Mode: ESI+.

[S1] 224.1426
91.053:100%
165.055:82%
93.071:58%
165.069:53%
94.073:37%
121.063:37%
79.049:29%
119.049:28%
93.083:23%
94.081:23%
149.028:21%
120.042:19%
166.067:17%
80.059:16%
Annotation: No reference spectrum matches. Formula: undetermined. Mass differences fit C3H9N to 165.069. Low-mass fragments fit 93.071 C7H9+. Observed at 0.4 min.

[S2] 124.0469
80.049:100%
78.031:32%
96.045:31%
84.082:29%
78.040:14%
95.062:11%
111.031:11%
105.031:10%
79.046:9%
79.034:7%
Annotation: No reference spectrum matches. Formula: undetermined. Mass differences fit CH2O2 to 78.040. Observed at 1.2 min.

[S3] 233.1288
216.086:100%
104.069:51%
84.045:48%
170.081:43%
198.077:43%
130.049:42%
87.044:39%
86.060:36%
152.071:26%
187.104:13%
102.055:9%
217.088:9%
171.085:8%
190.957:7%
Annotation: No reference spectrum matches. Formula: undetermined. Low-mass fragments fit 104.069 C4H10NO2+, 102.055 C4H8NO2+, 87.044 C4H7O2+, 86.060 C4H8NO+. Observed at 1.4 min.

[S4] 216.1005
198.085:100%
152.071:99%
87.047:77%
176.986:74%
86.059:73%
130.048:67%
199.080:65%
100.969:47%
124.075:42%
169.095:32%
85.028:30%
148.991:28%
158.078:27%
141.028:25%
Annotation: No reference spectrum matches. Formula: undetermined. Low-mass fragments fit 86.059 C4H8NO+. Observed at 1.5 min.

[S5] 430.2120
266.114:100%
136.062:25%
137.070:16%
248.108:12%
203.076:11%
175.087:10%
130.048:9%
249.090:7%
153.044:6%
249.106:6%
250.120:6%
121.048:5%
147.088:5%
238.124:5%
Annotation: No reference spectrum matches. Formula: undetermined. Observed at 2.1 min.

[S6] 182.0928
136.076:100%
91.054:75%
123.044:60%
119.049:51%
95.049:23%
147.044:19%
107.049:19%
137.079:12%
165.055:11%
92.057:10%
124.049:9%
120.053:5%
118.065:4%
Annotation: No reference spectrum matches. Candidate ion formulas, none certain: C8H12N3O2+ (84% of fragment height). Observed at 2.3 min.

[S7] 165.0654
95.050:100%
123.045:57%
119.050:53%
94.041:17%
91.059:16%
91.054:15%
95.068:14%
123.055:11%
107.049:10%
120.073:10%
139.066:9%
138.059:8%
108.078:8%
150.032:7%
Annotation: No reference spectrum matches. Candidate ion formulas, none certain: C8H9N2O2+ (61% of fragment height). If right, neutral C8H8N2O2, [M+H]+. Assuming C8H9N2O2+: assigned ions: 123.055 C6H7N2O+, 123.045 C7H7O2+, 107.049 C7H7O+, 95.050 C6H7O+, 91.054 C7H7+. Observed at 2.4 min.

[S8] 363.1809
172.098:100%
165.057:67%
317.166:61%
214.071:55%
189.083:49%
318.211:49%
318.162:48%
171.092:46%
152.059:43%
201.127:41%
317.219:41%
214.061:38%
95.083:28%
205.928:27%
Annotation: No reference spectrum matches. Formula: undetermined. Mass differences fit C6H10O5 to 201.127. Observed at 2.5 min.

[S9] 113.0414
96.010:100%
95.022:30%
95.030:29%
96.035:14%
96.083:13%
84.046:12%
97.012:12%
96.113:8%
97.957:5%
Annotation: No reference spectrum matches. Formula: undetermined. Mass differences fit H2O to 95.030. Observed at 2.5 min.

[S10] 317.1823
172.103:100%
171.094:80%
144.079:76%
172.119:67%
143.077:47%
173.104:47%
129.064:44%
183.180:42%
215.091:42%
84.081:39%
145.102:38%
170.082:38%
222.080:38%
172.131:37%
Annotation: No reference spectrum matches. Formula: undetermined. Low-mass fragments fit 84.081 C5H10N+. Often a marker: 84.081 (lysine or pipecolate immonium); isomers are possible. Observed at 2.6 min.

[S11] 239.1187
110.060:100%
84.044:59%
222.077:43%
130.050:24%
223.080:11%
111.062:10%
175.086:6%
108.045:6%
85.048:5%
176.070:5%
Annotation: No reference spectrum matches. Candidate ion formulas, none certain: C15H15N2O+ (60% of fragment height). Observed at 2.7 min.

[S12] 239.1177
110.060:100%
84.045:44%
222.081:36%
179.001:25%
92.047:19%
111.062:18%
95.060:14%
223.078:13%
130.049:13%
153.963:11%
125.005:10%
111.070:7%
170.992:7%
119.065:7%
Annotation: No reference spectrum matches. Candidate ion formulas, none certain: C15H15N2O+ (41% of fragment height). Observed at 2.8 min.

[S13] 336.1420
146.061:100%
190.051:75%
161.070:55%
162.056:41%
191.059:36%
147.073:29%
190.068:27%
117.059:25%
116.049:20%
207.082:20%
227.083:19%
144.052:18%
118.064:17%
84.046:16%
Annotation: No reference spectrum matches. Candidate ion formulas, none certain: C16H22N3O3S+ (91% of fragment height). Low-mass fragments fit 84.046 C4H6NO+. Often a marker: 84.046 (glutamate or glutamine fragment); isomers are possible. Observed at 2.9 min.

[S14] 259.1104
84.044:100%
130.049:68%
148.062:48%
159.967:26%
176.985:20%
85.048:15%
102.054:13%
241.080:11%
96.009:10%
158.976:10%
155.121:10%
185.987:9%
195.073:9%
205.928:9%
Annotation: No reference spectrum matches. Candidate ion formulas, none certain: C14H15N2O3+ (43% of fragment height). If right, neutral C14H14N2O3, [M+H]+. Assuming C14H15N2O3+: fragments: 130.049 C5H8NO3+, 102.054 C4H8NO2+, 96.009 C4H2NO2+, 84.044 C4H6NO+. Observed at 2.9 min.

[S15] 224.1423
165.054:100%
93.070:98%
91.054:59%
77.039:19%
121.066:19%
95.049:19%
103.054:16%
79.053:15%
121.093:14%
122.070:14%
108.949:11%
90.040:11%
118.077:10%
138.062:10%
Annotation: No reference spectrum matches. Candidate ion formulas, none certain: C11H18N3O2+ (70% of fragment height). If right, neutral C11H17N3O2, [M+H]+. Assuming C11H18N3O2+: assigned ions: 122.070 C6H8N3+, 121.066 C8H9O+, 103.054 C8H7+, 95.049 C6H7O+, 93.070 C7H9+, 91.054 C7H7+, 79.053 C6H7+, 77.039 C6H5+. Observed at 3.0 min.

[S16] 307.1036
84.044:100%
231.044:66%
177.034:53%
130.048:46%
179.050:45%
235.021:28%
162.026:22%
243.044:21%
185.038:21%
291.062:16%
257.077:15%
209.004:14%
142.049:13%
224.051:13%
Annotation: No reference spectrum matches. Formula: undetermined. Observed at 3.1 min.

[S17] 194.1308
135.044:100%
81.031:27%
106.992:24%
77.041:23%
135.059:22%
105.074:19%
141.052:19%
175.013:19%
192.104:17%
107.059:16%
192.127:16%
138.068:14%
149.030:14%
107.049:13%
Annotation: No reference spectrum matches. Candidate ion formulas, none certain: C8H21NO2P+ (39% of fragment height). Mass differences fit C4H8 to 138.068. Observed at 3.5 min.

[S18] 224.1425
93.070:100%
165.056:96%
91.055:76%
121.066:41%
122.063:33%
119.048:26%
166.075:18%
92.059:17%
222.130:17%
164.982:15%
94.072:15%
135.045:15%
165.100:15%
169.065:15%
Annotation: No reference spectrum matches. Formula: undetermined. Low-mass fragments fit 93.070 C7H9+. Observed at 3.5 min.

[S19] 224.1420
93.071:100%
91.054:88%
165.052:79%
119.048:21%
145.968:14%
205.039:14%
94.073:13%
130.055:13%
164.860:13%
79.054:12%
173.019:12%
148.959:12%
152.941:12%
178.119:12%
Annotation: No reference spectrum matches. Candidate ion formulas, none certain: C11H18N3O2+ (45% of fragment height). Low-mass fragments fit 93.071 C7H9+. Observed at 3.6 min.

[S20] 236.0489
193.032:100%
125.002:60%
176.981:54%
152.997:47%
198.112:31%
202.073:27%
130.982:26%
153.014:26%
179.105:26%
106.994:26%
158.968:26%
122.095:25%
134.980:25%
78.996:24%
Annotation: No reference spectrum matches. Formula: undetermined. Observed at 3.6 min.

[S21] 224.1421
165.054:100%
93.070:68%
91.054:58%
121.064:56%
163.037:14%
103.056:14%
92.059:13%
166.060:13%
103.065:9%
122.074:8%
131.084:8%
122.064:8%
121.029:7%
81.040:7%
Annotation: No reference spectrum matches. Candidate ion formulas, none certain: C11H18N3O2+ (75% of fragment height). Observed at 3.6 min.

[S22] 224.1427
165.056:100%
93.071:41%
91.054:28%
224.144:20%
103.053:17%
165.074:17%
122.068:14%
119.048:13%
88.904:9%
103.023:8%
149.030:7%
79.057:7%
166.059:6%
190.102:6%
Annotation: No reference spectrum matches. Candidate ion formulas, none certain: C16H18N+ (37% of fragment height). Low-mass fragments fit 93.071 C7H9+. Observed at 3.7 min.

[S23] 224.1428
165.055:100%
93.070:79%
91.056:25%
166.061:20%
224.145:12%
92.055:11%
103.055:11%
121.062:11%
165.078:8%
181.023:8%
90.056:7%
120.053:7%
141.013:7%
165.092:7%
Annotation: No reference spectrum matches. Formula: undetermined. Low-mass fragments fit 90.056 C3H8NO2+. Observed at 3.8 min.

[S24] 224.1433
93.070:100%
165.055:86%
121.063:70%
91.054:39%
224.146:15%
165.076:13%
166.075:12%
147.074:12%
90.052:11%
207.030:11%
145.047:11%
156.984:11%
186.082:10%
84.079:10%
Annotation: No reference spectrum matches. Formula: undetermined. Low-mass fragments fit 84.079 C5H10N+. Observed at 3.9 min.

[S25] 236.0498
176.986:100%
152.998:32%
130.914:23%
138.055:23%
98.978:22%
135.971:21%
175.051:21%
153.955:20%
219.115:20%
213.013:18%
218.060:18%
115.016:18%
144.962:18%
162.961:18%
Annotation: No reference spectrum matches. Candidate ion formulas, none certain: C10H10N3O2S+ (45% of fragment height). Observed at 4.0 min.

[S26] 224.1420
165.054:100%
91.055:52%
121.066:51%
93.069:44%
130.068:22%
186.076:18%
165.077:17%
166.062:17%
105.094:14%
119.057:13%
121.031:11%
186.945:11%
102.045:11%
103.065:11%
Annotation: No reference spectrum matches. Candidate ion formulas, none certain: C11H18N3O2+ (52% of fragment height). Observed at 4.1 min.

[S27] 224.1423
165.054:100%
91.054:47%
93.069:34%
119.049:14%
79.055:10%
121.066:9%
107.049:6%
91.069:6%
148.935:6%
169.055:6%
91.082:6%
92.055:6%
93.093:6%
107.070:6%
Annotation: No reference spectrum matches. Candidate ion formulas, none certain: C11H18N3O2+ (61% of fragment height). Low-mass fragments fit 79.055 C6H7+. Observed at 4.1 min.

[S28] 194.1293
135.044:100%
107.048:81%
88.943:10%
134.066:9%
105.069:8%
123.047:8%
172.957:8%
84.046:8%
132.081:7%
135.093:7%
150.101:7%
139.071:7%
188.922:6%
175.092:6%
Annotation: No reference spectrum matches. Candidate ion formulas, none certain: C10H16N3O+ (58% of fragment height). Low-mass fragments fit 84.046 C4H6NO+. Observed at 4.3 min.

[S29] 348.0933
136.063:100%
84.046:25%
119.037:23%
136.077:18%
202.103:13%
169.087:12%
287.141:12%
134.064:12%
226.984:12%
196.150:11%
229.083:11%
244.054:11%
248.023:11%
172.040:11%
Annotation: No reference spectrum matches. Formula: undetermined. Low-mass fragments fit 84.046 C4H6NO+. Often a marker: 84.046 (glutamate or glutamine fragment); isomers are possible. Observed at 4.4 min.
